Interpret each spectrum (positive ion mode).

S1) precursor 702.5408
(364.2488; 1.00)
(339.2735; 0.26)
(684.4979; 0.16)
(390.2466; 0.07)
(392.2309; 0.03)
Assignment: Likely formula C39H76NO7P ([M+H]+, ion C39H77NO7P+). This scan alone may not settle the call. Retention 21.8 min.
Annotated peaks: m/z 364.2488 C21H34NO4+

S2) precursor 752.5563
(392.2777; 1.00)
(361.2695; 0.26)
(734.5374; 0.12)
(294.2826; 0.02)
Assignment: Tentative composition C43H79NO7P+. Likely class: Glycerophospholipids. Retention 21.8 min.
Annotated peaks: m/z 392.2777 C23H38NO4+

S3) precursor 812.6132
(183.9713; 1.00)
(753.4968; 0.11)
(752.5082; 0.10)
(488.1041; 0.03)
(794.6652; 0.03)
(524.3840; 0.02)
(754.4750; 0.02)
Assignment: Tentative composition C46H87NO8P+. Much of the strong signal is not assigned to this ion. Retention 21.8 min.

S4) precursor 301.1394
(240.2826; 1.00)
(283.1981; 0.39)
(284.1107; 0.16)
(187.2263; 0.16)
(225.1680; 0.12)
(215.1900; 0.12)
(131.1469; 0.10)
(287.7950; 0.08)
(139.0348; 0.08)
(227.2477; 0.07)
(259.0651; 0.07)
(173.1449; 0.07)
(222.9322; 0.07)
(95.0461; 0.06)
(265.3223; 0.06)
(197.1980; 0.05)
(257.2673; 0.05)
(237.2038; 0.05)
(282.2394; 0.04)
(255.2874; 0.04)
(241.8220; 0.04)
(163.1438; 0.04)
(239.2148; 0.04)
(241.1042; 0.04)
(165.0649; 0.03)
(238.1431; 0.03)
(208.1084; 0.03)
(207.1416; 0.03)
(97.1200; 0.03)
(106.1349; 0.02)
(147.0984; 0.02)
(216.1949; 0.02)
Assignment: Tentative composition C16H22NaO4+. This scan alone may not settle the call. Retention 21.9 min.

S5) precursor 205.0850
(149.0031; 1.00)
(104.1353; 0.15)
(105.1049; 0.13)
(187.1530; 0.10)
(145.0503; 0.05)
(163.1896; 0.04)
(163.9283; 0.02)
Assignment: Tentative composition C12H13O3+. This scan alone may not settle the call. Much of the strong signal is not assigned to this ion. Retention 21.9 min.

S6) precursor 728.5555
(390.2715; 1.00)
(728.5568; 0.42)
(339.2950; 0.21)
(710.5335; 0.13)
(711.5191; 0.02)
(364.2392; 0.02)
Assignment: Composition C41H79NO7P+; not identified further. This scan alone may not settle the call. Retention 21.9 min.

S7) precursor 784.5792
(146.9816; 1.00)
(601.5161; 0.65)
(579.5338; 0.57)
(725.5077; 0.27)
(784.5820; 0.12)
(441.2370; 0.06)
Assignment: Tentative composition C42H84NNaO8P+. Likely class: Glycerophospholipids. Retention 21.9 min.
Annotated peaks: m/z 146.9816 C2H5NaO4P+; m/z 441.2370 C21H39NaO6P+; m/z 579.5338 C37H71O4+; m/z 725.5077 C39H75NaO8P+; m/z 784.5820 C42H84NNaO8P+ (precursor)

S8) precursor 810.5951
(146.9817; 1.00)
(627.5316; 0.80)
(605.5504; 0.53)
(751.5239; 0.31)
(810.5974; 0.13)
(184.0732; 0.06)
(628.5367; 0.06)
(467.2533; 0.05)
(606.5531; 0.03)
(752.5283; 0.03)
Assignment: Composition C44H86NNaO8P+; not identified further. This scan alone may not settle the call. Retention 22.0 min.
Annotated peaks: m/z 146.9817 C2H5NaO4P+; m/z 467.2533 C23H41NaO6P+; m/z 605.5504 C39H73O4+; m/z 751.5239 C41H77NaO8P+; m/z 810.5974 C44H86NNaO8P+ (precursor)

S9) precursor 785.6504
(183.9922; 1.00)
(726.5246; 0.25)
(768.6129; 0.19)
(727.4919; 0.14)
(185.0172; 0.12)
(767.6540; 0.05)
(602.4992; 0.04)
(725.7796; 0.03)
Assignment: Tentatively the lipid SM 40:2;O2 (C45H89N2O6P, [M+H]+). This scan alone may not settle the call. Retention 22.0 min.
Annotated peaks: m/z 183.9922 C7H5O4P+•

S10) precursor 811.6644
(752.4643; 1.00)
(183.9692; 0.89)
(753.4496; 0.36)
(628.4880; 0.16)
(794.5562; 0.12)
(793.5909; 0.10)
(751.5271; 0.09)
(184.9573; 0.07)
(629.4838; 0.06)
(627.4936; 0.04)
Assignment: Tentative composition C47H92N2O6P+. This scan alone may not settle the call. Much of the strong signal is not assigned to this ion. Retention 22.1 min.

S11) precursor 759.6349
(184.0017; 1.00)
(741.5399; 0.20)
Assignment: Tentative composition C43H88N2O6P+. Retention 22.2 min.

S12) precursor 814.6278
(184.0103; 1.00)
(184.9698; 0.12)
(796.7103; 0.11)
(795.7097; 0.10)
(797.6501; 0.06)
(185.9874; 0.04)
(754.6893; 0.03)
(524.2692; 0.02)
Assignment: Tentative composition C46H89NO8P+. This scan alone may not settle the call. Retention 22.2 min.

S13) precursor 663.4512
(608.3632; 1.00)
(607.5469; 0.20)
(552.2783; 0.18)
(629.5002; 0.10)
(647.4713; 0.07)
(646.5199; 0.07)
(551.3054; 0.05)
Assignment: Composition C42H64O4P+; not identified further. This scan alone may not settle the call. Much of the strong signal is not assigned to this ion. Retention 22.4 min.

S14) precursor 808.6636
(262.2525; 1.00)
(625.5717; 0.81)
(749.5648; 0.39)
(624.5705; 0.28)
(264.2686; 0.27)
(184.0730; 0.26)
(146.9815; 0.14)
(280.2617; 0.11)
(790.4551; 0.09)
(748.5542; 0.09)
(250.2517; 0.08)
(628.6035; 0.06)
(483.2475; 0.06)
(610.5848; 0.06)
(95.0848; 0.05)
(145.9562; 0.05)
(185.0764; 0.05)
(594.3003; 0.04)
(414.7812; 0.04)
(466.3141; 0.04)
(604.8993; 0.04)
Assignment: Tentatively the lipid HexCer 42:3;O2 (C48H89NO8, [M+H]+). Retention 22.5 min.

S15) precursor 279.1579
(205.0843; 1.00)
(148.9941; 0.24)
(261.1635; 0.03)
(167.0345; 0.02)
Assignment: Composition C16H23O4+; not identified further. This scan alone may not settle the call. Retention 22.6 min.

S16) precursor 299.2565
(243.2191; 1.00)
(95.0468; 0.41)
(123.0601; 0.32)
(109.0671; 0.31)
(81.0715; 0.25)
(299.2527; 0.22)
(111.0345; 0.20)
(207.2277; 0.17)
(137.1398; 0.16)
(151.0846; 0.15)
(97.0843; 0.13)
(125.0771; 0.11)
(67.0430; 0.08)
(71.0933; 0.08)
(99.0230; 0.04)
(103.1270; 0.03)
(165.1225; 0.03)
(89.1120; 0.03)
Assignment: Composition C18H35O3+; not identified further. This scan alone may not settle the call. Much of the strong signal is not assigned to this ion. Retention 22.6 min.

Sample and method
Mass spectrometer: LTQ Velos ETD
Method: LC-MS/MS lipidomics, positive mode
Run type: pooled QC
Dataset: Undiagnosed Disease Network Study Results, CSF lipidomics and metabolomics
